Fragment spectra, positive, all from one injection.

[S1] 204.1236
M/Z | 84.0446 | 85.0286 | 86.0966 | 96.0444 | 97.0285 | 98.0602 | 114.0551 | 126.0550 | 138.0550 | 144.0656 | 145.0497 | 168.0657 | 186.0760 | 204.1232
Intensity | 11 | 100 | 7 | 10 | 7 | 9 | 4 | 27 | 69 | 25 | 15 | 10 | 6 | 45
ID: Tentatively Acetylcarnitine, CC(=O)OC(CC(=O)O)C[N+](C)(C)C or a related isomer (C9H18NO4, [M]+). Observed at 0.9 min.
Assigned peaks: 84.0446 C4H6NO+ (C5H12O3 lost) | 85.0286 C4H5O2+ (C5H13NO2 lost) | 86.0966 C5H12N+ (C4H6O4 lost) | 96.0444 C5H6NO+ (C4H12O3 lost) | 97.0285 C5H5O2+ (C4H13NO2 lost) | 98.0602 C5H8NO+ (C4H10O3 lost) | 114.0551 C5H8NO2+ (C4H10O2 lost) | 126.0550 C6H8NO2+ (C3H10O2 lost) | 138.0550 C7H8NO2+ (C2H10O2 lost) | 144.0656 C6H10NO3+ (C3H8O lost) | 145.0497 C6H9O4+ (C3H9N lost) | 204.1232 C9H18NO4+ precursor
Candidates for C9H18NO4 [M+H]+, with the chance of each: Acetylcarnitine, CC(=O)OC(CC(=O)O)C[N+](C)(C)C: 0.30 | none of these: 0.70

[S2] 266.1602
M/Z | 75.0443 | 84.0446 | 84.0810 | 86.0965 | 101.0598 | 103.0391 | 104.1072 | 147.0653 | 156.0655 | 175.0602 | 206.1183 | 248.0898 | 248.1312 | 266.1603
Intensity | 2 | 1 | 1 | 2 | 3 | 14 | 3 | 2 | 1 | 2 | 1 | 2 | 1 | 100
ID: Tentative composition C11H24NO6+. The call may need more than this one scan. Observed at 1.0 min.
Assigned peaks: 75.0443 C3H7O2+ (C8H17NO4 lost) | 101.0598 C5H9O2+ (C6H15NO4 lost) | 103.0391 C4H7O3+ (C7H17NO3 lost) | 147.0653 C6H11O4+ (C5H13NO2 lost) | 266.1603 C11H24NO6+ precursor

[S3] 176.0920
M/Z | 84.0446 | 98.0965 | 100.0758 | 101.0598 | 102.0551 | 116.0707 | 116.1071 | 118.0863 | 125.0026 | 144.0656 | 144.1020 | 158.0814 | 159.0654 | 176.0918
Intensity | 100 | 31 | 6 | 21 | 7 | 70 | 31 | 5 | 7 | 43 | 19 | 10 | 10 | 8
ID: Tentatively dimethyl 2-aminopentanedioate, COC(=O)CCC(N)C(=O)OC (C7H13NO4, [M+H]+). Likely class: Carboxylic acids and derivatives. Observed at 1.0 min.
Assigned peaks: 84.0446 C4H6NO+ (C3H8O3 lost) | 98.0965 C6H12N+ (CH2O4 lost) | 100.0758 C5H10NO+ (C2H4O3 lost) | 101.0598 C5H9O2+ (C2H5NO2 lost) | 102.0551 C4H8NO2+ (C3H6O2 lost) | 116.0707 C5H10NO2+ (C2H4O2 lost) | 118.0863 C5H12NO2+ (C2H2O2 lost) | 144.0656 C6H10NO3+ (CH4O lost) | 158.0814 C7H12NO3+ (H2O lost) | 159.0654 C7H11O4+ (NH3 lost) | 176.0918 C7H14NO4+ precursor
Candidates for C7H13NO4 [M+H]+, with the chance of each: dimethyl 2-aminopentanedioate, COC(=O)CCC(N)C(=O)OC: 0.66 | none of these: 0.34

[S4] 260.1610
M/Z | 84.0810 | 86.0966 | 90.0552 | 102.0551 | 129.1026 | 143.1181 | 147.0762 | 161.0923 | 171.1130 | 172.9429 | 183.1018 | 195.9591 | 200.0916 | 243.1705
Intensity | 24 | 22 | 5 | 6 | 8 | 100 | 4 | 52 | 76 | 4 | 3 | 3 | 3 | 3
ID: Tentatively Val-Ala-Ala, CC(NC(=O)C(C)NC(=O)C(N)C(C)C)C(=O)O or a related isomer (C11H21N3O4, [M+H]+). Observed at 1.0 min.
Assigned peaks: 84.0810 C5H10N+ (C6H12N2O4 lost) | 86.0966 C5H12N+ (C6H10N2O4 lost) | 90.0552 C3H8NO2+ (C8H14N2O2 lost) | 102.0551 C4H8NO2+ (C7H14N2O2 lost) | 129.1026 C6H13N2O+ (C5H9NO3 lost) | 143.1181 C7H15N2O+ (C4H7NO3 lost) | 147.0762 C5H11N2O3+ (C6H11NO lost) | 161.0923 C6H13N2O3+ (C5H9NO lost) | 171.1130 C8H15N2O2+ (C3H7NO2 lost)
Candidates for C11H21N3O4 [M+H]+, with the chance of each: Val-Ala-Ala, CC(NC(=O)C(C)NC(=O)C(N)C(C)C)C(=O)O: 0.63 | Gly-Leu-Ala, CC(C)CC(NC(=O)CN)C(=O)NC(C)C(=O)O: 0.05 | none of these: 0.32

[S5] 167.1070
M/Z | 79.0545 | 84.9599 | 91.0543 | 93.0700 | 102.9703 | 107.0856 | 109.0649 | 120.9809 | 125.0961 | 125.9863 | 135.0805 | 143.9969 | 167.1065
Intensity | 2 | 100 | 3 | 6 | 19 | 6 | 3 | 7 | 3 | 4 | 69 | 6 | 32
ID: Composition C10H15O2+; not identified further. Some main peaks are unassigned, so the spectrum may be mixed. Observed at 1.1 min.

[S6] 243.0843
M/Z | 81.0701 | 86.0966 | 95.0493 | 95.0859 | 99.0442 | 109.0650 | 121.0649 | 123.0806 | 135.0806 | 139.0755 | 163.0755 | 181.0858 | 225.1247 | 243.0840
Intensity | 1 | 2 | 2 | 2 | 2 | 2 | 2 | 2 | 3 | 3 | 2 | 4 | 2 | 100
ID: Low-mass fragments fit 99.0442 C5H7O2+, 81.0701 C6H9+. Observed at 1.1 min.

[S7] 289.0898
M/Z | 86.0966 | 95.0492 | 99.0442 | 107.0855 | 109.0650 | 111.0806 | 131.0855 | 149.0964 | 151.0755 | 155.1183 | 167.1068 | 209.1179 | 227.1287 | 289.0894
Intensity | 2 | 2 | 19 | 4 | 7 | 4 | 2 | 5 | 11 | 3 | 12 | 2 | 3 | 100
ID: Low-mass fragments fit 151.0755 C9H11O2+, 131.0855 C10H11+, 111.0806 C7H11O+, 109.0650 C7H9O+, 107.0855 C8H11+, 99.0442 C5H7O2+, 95.0492 C6H7O+, 86.0966 C5H12N+. Observed at 1.1 min.

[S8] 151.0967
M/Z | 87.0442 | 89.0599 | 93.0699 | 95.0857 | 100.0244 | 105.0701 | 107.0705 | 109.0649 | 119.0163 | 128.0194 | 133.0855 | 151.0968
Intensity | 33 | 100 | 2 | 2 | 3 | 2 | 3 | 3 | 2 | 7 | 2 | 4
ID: [M+H]+ of C6H14O4, probably Triethylene glycol, OCCOCCOCCO. Likely class: Organooxygen compounds. Observed at 1.1 min.
Assigned peaks: 87.0442 C4H7O2+ (C2H8O2 lost) | 89.0599 C4H9O2+ (C2H6O2 lost) | 151.0968 C6H15O4+ precursor
Candidates for C6H14O4 [M+H]+, with the chance of each: Triethylene glycol, OCCOCCOCCO: 0.78 | none of these: 0.22

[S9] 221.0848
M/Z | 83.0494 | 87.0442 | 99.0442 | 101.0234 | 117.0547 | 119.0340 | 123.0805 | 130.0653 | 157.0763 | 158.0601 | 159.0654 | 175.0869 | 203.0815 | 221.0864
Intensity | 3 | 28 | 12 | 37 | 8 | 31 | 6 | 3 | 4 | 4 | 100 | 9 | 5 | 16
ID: Ion C9H17O4S+, likely [M]+ of C9H17O4S; structure open. Observed at 1.1 min.
Assigned peaks: 87.0442 C4H7O2+ (C5H10O2S lost) | 99.0442 C5H7O2+ (C4H10O2S lost) | 101.0234 C4H5O3+ (C5H12OS lost) | 117.0547 C5H9O3+ (C4H8OS lost) | 119.0340 C4H7O4+ (C5H10S lost) | 159.0654 C7H11O4+ (C2H6S lost) | 221.0864 C9H17O4S+ precursor
Candidates for C9H17O4S [M]+, with the chance of each: COC(=O)CC(=O)OCCC[S+](C)C (in silico): 0.12 | none of these: 0.88

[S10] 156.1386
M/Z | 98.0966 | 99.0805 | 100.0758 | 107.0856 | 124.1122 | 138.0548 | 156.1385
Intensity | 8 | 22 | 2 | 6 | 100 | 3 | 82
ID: Ion C9H18NO+, likely [M+H]+ of C9H17NO; structure open. Observed at 1.2 min.
Assigned peaks: 98.0966 C6H12N+ (C3H6O lost) | 99.0805 C6H11O+ (C3H7N lost) | 107.0856 C8H11+ (CH7NO lost) | 124.1122 C8H14N+ (CH4O lost) | 156.1385 C9H18NO+ precursor

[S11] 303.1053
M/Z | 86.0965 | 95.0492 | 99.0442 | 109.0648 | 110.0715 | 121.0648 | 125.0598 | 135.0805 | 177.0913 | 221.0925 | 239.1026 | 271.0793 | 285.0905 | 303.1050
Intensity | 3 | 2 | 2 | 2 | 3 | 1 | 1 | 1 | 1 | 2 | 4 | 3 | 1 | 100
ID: Neutral losses: CH4O to 271.0793. Low-mass fragments fit 125.0598 C7H9O2+, 121.0648 C8H9O+, 110.0715 C5H8N3+, 109.0648 C7H9O+, 99.0442 C5H7O2+, 95.0492 C6H7O+, 86.0965 C5H12N+. Commonly read as 110.0715 (histidine immonium), 86.0965 (leucine or isoleucine immonium), though other structures fit. Observed at 1.2 min.

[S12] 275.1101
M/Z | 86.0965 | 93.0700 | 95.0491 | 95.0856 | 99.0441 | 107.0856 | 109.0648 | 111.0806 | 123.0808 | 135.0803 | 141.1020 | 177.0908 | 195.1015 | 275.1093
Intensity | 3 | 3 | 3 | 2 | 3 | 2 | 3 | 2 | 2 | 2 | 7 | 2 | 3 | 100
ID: Low-mass fragments fit 141.1020 C7H13N2O+, 111.0806 C7H11O+, 109.0648 C7H9O+, 107.0856 C8H11+, 99.0441 C5H7O2+, 95.0856 C7H11+, 95.0491 C6H7O+, 93.0700 C7H9+, 86.0965 C5H12N+. Commonly read as 86.0965 (leucine or isoleucine immonium), though other structures fit. Tentative formulas, best first: C8H15N6O5+ 0.21. Observed at 1.4 min.

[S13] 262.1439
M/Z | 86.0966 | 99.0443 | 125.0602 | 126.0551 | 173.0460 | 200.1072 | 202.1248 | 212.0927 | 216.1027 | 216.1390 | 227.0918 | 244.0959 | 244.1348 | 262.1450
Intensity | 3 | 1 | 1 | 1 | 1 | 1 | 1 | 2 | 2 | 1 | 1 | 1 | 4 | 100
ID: Tentative composition C15H20NO3+. Observed at 1.5 min.
Assigned peaks: 86.0966 C5H12N+ (C10H8O3 lost) | 99.0443 C5H7O2+ (C10H13NO lost) | 125.0602 C7H9O2+ (C8H11NO lost) | 126.0551 C6H8NO2+ (C9H12O lost) | 200.1072 C13H14NO+ (C2H6O2 lost) | 216.1027 C13H14NO2+ (C2H6O lost) | 216.1390 C14H18NO+ (CH2O2 lost) | 262.1450 C15H20NO3+ precursor

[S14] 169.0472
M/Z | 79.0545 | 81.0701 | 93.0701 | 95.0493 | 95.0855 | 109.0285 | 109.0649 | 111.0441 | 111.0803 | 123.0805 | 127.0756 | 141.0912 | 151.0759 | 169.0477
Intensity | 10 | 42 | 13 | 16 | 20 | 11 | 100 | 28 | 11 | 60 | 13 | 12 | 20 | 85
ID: Tentative composition C6H10NaO4+. Observed at 1.5 min.

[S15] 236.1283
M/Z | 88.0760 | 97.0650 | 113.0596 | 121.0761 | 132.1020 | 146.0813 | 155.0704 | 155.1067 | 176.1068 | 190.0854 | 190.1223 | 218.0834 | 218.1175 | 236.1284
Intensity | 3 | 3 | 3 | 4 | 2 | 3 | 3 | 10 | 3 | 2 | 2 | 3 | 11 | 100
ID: Ion C13H18NO3+, likely [M+H]+ of C13H17NO3; structure open. Observed at 1.8 min.
Assigned peaks: 88.0760 C4H10NO+ (C9H8O2 lost) | 97.0650 C6H9O+ (C7H9NO2 lost) | 113.0596 C6H9O2+ (C7H9NO lost) | 132.1020 C6H14NO2+ (C7H4O lost) | 146.0813 C6H12NO3+ (C7H6 lost) | 155.0704 C8H11O3+ (C5H7N lost) | 155.1067 C9H15O2+ (C4H3NO lost) | 176.1068 C11H14NO+ (C2H4O2 lost) | 190.0854 C11H12NO2+ (C2H6O lost) | 190.1223 C12H16NO+ (CH2O2 lost) | 218.1175 C13H16NO2+ (H2O lost) | 236.1284 C13H18NO3+ precursor

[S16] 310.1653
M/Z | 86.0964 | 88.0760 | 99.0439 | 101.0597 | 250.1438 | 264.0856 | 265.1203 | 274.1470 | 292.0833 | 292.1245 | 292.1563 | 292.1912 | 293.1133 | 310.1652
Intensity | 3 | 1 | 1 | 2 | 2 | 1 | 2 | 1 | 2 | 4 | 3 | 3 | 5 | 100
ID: Tentative composition C16H24NO5+. Observed at 1.8 min.
Assigned peaks: 86.0964 C5H12N+ | 88.0760 C4H10NO+ | 99.0439 C5H7O2+ | 101.0597 C5H9O2+ | 250.1438 C14H20NO3+ (C2H4O2 lost) | 310.1652 C16H24NO5+ precursor

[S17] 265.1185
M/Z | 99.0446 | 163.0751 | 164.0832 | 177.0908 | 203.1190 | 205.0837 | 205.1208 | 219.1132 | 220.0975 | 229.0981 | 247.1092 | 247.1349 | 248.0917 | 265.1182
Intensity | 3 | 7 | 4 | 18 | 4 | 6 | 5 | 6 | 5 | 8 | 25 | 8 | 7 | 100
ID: Ion C13H17N2O4+, likely [M+H]+ of C13H16N2O4; structure open. Observed at 2.0 min.
Assigned peaks: 99.0446 C5H7O2+ (C8H10N2O2 lost) | 163.0751 C10H11O2+ (C3H6N2O2 lost) | 164.0832 C10H12O2+• | 177.0908 C11H13O2+ (C2H4N2O2 lost) | 219.1132 C12H15N2O2+ (CH2O2 lost) | 220.0975 C12H14NO3+ (CH3NO lost) | 229.0981 C13H13N2O2+ (2 H2O lost) | 248.0917 C13H14NO4+ (NH3 lost) | 265.1182 C13H17N2O4+ precursor
Candidates for C13H16N2O4 [M+H]+, with the chance of each: COc1ccc(C2=NNC(=O)CC2CO)cc1OC: 0.29 | none of these: 0.71

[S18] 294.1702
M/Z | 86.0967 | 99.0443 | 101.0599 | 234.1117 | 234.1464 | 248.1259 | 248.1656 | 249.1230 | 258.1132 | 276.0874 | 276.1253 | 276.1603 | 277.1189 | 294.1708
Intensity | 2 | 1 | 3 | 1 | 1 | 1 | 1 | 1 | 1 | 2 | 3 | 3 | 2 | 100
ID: Composition C16H24NO4+; not identified further. Observed at 2.3 min.
Assigned peaks: 86.0967 C5H12N+ | 99.0443 C5H7O2+ (C11H17NO2 lost) | 101.0599 C5H9O2+ (C11H15NO2 lost) | 234.1117 C13H16NO3+ (C3H8O lost) | 276.1603 C16H22NO3+ (H2O lost) | 294.1708 C16H24NO4+ precursor

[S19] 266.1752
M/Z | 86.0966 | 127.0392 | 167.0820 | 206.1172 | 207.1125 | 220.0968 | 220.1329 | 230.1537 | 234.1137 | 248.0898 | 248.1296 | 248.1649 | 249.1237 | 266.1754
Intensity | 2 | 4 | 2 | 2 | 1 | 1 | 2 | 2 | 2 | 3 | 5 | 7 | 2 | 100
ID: Ion C15H24NO3+, likely [M+H]+ of C15H23NO3; structure open. Observed at 2.3 min.
Assigned peaks: 86.0966 C5H12N+ (C10H12O3 lost) | 127.0392 C6H7O3+ (C9H17N lost) | 206.1172 C12H16NO2+ (C3H8O lost) | 220.1329 C13H18NO2+ (C2H6O lost) | 230.1537 C15H20NO+ (2 H2O lost) | 248.1649 C15H22NO2+ (H2O lost) | 266.1754 C15H24NO3+ precursor

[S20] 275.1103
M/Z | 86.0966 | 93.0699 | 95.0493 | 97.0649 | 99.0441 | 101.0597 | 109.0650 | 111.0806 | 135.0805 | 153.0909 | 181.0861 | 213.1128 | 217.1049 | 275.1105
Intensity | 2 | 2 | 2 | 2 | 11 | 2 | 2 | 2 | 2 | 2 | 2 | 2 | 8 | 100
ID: Low-mass fragments fit 111.0806 C7H11O+, 109.0650 C7H9O+, 101.0597 C5H9O2+, 99.0441 C5H7O2+, 97.0649 C6H9O+, 95.0493 C6H7O+, 93.0699 C7H9+, 86.0966 C5H12N+. Observed at 2.5 min.

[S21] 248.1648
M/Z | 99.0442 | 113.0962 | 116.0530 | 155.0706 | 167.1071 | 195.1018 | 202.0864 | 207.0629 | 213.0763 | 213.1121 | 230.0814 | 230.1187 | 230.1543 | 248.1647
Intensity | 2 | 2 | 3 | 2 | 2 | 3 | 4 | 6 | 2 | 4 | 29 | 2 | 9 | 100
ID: Tentative composition C15H22NO2+. Observed at 2.6 min.

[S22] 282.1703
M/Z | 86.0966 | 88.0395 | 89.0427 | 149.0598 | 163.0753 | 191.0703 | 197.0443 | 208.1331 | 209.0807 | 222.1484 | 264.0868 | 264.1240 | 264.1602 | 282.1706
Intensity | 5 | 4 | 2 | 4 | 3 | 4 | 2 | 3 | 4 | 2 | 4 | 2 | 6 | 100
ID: Ion C15H24NO4+, likely [M+H]+ of C15H23NO4; structure open. Observed at 2.6 min.
Assigned peaks: 86.0966 C5H12N+ (C10H12O4 lost) | 88.0395 C3H6NO2+ (C12H18O2 lost) | 149.0598 C9H9O2+ (C6H15NO2 lost) | 163.0753 C10H11O2+ (C5H13NO2 lost) | 208.1331 C12H18NO2+ (C3H6O2 lost) | 209.0807 C11H13O4+ (C4H11N lost) | 222.1484 C13H20NO2+ (C2H4O2 lost) | 264.1602 C15H22NO3+ (H2O lost) | 282.1706 C15H24NO4+ precursor
Candidates for C15H23NO4 [M+H]+, with the chance of each: 11-azaartemisinin, CC1CCC2C(C)C(O)=NC3OC4(C)CCC1C32OO4: 0.10 | none of these: 0.90

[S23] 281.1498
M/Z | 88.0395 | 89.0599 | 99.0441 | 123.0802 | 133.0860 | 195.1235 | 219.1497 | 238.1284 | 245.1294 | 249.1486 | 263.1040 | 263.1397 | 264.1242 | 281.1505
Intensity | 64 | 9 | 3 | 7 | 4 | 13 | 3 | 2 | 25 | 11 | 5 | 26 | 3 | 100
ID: Tentative composition C14H21N2O4+. Observed at 2.7 min.
Assigned peaks: 88.0395 C3H6NO2+ (C11H15NO2 lost) | 99.0441 C5H7O2+ (C9H14N2O2 lost) | 219.1497 C13H19N2O+ (CH2O3 lost) | 245.1294 C14H17N2O2+ (2 H2O lost) | 263.1397 C14H19N2O3+ (H2O lost) | 281.1505 C14H21N2O4+ precursor

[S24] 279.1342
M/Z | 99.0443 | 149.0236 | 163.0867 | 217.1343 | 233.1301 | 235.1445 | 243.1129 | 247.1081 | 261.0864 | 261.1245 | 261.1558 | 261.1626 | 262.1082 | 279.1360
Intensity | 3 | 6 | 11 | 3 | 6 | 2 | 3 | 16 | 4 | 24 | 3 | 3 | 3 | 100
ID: Neutral losses: NH3 to 262.1082, H2O to 261.1245, CH4O to 247.1081, 2 H2O to 243.1129. Low-mass fragments fit 99.0443 C5H7O2+. Observed at 2.7 min.

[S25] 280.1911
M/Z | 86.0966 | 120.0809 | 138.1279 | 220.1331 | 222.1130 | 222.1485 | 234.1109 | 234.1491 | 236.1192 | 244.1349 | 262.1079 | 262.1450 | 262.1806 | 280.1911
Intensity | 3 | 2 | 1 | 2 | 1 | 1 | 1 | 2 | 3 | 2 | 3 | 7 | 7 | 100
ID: Ion C16H26NO3+, likely [M+H]+ of C16H25NO3; structure open. Observed at 2.8 min.
Assigned peaks: 86.0966 C5H12N+ (C11H14O3 lost) | 120.0809 C8H10N+ (C8H16O3 lost) | 138.1279 C9H16N+ (C7H10O3 lost) | 220.1331 C13H18NO2+ (C3H8O lost) | 222.1130 C12H16NO3+ (C4H10 lost) | 222.1485 C13H20NO2+ (C3H6O lost) | 234.1491 C14H20NO2+ (C2H6O lost) | 262.1806 C16H24NO2+ (H2O lost) | 280.1911 C16H26NO3+ precursor

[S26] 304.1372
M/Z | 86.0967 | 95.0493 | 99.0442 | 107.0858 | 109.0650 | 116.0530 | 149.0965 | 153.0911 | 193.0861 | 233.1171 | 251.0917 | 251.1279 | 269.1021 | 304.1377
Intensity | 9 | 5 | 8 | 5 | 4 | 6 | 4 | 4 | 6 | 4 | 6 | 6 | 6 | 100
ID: Tentatively NC(=O)OCCOCCOCCOCCOCCO (C11H23NO7, [M+Na]+). Another ion of the same compound would help confirm this. Observed at 2.9 min.
Assigned peaks: 86.0967 C5H12N+ | 95.0493 C6H7O+ | 99.0442 C5H7O2+ | 107.0858 C8H11+ (C3H12NNaO7 lost) | 109.0650 C7H9O+ (C4H14NNaO6 lost) | 153.0911 C9H13O2+ (C2H10NNaO5 lost) | 304.1377 C11H23NNaO7+ precursor

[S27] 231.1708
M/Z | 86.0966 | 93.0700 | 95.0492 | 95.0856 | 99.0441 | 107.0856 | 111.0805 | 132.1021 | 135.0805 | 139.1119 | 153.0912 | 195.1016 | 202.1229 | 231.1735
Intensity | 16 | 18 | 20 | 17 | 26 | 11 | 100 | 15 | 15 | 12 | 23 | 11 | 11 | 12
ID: Tentative composition C11H23N2O3+. Observed at 2.9 min.
Assigned peaks: 86.0966 C5H12N+ (C6H11NO3 lost) | 93.0700 C7H9+ (C4H14N2O3 lost) | 95.0492 C6H7O+ (C5H16N2O2 lost) | 95.0856 C7H11+ (C4H12N2O3 lost) | 99.0441 C5H7O2+ (C6H16N2O lost) | 107.0856 C8H11+ (C3H12N2O3 lost) | 111.0805 C7H11O+ (C4H12N2O2 lost) | 132.1021 C6H14NO2+ (C5H9NO lost) | 139.1119 C9H15O+ (C2H8N2O2 lost) | 153.0912 C9H13O2+ (C2H10N2O lost)

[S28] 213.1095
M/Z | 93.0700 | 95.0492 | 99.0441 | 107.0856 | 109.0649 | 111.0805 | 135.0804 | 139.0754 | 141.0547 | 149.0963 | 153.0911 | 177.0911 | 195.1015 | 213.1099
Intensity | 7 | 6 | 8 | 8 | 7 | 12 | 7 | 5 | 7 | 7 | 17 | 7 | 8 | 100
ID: Low-mass fragments fit 141.0547 C7H9O3+, 139.0754 C8H11O2+. Observed at 3.2 min.

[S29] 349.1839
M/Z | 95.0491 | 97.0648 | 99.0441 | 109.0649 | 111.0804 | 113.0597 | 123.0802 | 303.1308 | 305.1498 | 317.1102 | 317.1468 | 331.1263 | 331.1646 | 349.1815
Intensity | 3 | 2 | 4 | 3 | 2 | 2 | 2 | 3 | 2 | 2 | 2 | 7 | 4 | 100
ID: Composition C14H30NaO8+; not identified further. Another ion of the same compound would help confirm this. Observed at 3.4 min.
Assigned peaks: 95.0491 C6H7O+ | 97.0648 C6H9O+ | 99.0441 C5H7O2+ | 109.0649 C7H9O+ | 111.0804 C7H11O+ | 113.0597 C6H9O2+ | 349.1815 C14H30NaO8+ precursor

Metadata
Source given for the study: environmental samples
Mass spectrometer: Q Exactive
Preparation in this study: DOM solid-phase extracted on PPL cartridges, eluted with methanol; LC-MS on Q Exactive.
Extract: PPL solid-phase extraction, methanol
Material: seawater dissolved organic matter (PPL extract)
Setting: water depth 10 m
Data set: DOM - Patagonia Fjord
Repository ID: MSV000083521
